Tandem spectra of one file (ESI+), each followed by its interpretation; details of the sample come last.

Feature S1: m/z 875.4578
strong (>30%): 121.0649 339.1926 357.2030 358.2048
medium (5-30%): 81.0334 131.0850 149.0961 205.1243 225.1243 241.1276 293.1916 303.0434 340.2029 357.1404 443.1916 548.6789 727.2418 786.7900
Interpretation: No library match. No confident formula. Small ions: 149.0961 C10H13O+, 131.0850 C10H11+, 121.0649 C8H9O+, 81.0334 C5H5O+. It comes off at 248 s.

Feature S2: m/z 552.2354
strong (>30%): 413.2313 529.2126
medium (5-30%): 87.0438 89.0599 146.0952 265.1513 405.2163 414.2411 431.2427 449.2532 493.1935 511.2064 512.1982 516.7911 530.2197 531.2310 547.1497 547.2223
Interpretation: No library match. No confident formula. Small ions: 89.0599 C4H9O2+, 87.0438 C4H7O2+. It comes off at 268 s.

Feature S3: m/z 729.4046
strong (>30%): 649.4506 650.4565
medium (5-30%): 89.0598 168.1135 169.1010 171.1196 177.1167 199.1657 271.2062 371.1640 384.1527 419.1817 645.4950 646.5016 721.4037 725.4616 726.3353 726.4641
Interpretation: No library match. No confident formula. Small ions: 169.1010 C13H13+, 89.0598 C4H9O2+. It comes off at 339 s.

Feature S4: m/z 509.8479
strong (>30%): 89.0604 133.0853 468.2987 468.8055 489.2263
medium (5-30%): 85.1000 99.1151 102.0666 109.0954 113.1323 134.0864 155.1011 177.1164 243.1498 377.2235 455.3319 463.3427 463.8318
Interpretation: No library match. No confident formula. Small ions: 113.1323 C8H17+. It comes off at 361 s.

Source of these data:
Source: Homo sapiens
Instrument: maXis impact HD
This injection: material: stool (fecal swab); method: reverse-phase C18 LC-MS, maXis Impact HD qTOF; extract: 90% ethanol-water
Study: American Gut Phase 1 - Metabolomics
MassIVE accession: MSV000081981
